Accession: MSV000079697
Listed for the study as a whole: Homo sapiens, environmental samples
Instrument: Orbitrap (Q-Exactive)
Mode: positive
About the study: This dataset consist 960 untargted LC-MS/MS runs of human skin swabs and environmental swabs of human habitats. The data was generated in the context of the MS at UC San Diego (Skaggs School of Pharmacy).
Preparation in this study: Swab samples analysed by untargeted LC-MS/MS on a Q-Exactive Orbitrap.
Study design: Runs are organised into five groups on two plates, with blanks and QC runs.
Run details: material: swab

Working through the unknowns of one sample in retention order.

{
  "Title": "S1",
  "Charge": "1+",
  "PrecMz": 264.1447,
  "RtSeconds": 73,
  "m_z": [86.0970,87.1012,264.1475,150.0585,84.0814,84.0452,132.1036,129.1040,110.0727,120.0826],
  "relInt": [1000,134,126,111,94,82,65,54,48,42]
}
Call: Best ion formula, uncertain: C11H23N2O3S+. The selected precursor is its M+1 isotope peak. Estimated probability 0.52.

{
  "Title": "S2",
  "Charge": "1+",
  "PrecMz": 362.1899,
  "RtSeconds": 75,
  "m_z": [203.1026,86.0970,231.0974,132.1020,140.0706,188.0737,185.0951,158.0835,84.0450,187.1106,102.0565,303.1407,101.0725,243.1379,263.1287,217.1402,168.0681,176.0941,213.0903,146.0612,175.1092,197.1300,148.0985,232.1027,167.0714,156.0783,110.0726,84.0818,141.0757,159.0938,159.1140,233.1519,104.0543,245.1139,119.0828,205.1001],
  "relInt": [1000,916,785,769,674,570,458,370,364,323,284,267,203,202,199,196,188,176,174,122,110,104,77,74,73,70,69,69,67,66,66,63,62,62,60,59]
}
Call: Best ion formula, uncertain: C15H28N3O7+. A better scan would help confirm this. Estimated probability 0.60.
Peak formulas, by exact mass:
- 245.1139 C10H17N2O5+
- 243.1379 C14H17N3O+•
- 231.0974 C9H15N2O5+
- 213.0903 C14H13O2+
- 203.1026 C8H15N2O4+
- 187.1106 C11H13N3+•
- 185.0951 C11H11N3+•
- 176.0941 C10H12N2O+•
- 168.0681 C11H8N2+•
- 158.0835 C10H10N2+•
- 140.0706 C7H10NO2+
- 132.1020 C6H14NO2+
- 86.0970 C5H12N+
- 84.0450 C4H6NO+

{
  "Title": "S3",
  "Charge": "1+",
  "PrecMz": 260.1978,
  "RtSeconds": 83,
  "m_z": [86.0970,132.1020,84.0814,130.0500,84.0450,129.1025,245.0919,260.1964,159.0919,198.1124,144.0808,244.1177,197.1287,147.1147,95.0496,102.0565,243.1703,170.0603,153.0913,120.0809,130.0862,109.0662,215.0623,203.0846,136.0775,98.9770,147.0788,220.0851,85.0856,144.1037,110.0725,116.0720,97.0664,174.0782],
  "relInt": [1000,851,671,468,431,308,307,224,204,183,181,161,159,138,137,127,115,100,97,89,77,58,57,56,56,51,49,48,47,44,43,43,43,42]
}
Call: C12H26N3O3+; most likely C12H25N3O3 as [M+H]+. No structure assigned. Likely class: Carboxylic acids and derivatives. Estimated probability 0.80.
Peak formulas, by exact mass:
- 260.1964 precursor
- 243.1703 C12H23N2O3+ (loss of NH3)
- 197.1287 C10H17N2O2+ (loss of C2H9NO)
- 153.0913 C9H13O2+
- 132.1020 C6H14NO2+
- 130.0862 C6H12NO2+
- 130.0500 C5H8NO3+
- 129.1025 C6H13N2O+
- 120.0809 C8H10N+
- 95.0496 C6H7O+
- 86.0970 C5H12N+
- 84.0814 C5H10N+
- 84.0450 C4H6NO+

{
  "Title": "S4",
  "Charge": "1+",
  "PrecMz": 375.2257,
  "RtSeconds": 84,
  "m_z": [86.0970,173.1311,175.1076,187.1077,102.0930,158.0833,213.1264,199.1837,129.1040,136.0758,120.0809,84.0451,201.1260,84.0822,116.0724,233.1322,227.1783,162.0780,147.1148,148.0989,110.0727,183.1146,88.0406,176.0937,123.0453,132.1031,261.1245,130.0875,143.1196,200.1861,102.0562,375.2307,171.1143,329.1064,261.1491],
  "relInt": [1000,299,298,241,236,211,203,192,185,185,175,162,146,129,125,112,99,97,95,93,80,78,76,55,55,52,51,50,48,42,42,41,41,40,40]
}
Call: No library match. No formula scored well. By mass alone: 136.0758 C8H10NO+, 120.0809 C8H10N+, 86.0970 C5H12N+, 84.0451 C4H6NO+.

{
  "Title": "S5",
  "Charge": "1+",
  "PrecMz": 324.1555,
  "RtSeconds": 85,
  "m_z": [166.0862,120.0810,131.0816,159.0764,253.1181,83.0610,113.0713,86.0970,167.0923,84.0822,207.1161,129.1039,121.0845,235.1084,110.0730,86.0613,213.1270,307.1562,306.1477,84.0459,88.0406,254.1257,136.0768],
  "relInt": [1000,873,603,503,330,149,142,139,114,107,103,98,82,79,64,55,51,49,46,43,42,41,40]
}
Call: [M+H]+ of C15H21N3O5; probably Ala-Ser-Phe, CC(N)C(=O)NC(CO)C(=O)NC(Cc1ccccc1)C(=O)O or a near isomer. Likely class: Polypeptides. Estimated probability 0.75.
Peak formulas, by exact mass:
- 253.1181 C12H17N2O4+ (loss of C3H5NO)
- 235.1084 C12H15N2O3+ (loss of C3H7NO2)
- 166.0862 C9H12NO2+
- 159.0764 C6H11N2O3+
- 136.0768 C8H10NO+
- 131.0816 C5H11N2O2+
- 120.0810 C8H10N+
- 113.0713 C5H9N2O+
- 86.0970 C5H12N+
- 83.0610 C4H7N2+
Chance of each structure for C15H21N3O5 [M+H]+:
- Ala-Ser-Phe, CC(N)C(=O)NC(CO)C(=O)NC(Cc1ccccc1)C(=O)O (75%)
- none of these (25%)

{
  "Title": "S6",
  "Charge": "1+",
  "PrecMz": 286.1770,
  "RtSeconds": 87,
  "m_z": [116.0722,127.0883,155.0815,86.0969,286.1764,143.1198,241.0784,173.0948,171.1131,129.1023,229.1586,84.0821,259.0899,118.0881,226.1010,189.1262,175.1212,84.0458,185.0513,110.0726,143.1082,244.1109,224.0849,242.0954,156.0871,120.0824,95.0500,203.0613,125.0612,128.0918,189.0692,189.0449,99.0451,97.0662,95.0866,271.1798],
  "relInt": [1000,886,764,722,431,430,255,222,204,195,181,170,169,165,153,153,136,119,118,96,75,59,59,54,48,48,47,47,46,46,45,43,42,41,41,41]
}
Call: C13H24N3O4+; most likely C13H23N3O4 as [M+H]+. No structure assigned. Much of the strong signal is not assigned to this ion.

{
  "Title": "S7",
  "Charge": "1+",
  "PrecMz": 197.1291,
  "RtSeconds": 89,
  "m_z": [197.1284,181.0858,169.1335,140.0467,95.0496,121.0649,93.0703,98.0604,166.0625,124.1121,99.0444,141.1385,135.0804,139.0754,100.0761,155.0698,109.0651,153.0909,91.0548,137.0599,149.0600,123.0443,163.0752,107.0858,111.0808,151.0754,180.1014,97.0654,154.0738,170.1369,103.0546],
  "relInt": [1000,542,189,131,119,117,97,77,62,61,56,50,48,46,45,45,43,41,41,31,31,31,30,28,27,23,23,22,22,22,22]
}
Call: Best ion formula, uncertain: C10H17N2O2+.

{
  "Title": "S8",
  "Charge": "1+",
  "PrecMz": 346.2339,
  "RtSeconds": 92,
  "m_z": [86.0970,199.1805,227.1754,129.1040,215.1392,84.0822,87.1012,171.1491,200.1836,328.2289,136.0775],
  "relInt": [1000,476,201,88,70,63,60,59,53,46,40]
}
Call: Tentatively Leu-Leu-Thr, CC(C)CC(N)C(=O)NC(CC(C)C)C(=O)NC(C(=O)O)C(C)O or a related isomer (C16H31N3O5, [M+H]+). Likely class: Polypeptides. Estimated probability 0.50.
Peak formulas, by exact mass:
- 227.1754 C12H23N2O2+
- 215.1392 C10H19N2O3+
- 199.1805 C11H23N2O+
- 171.1491 C9H19N2O+
- 86.0970 C5H12N+
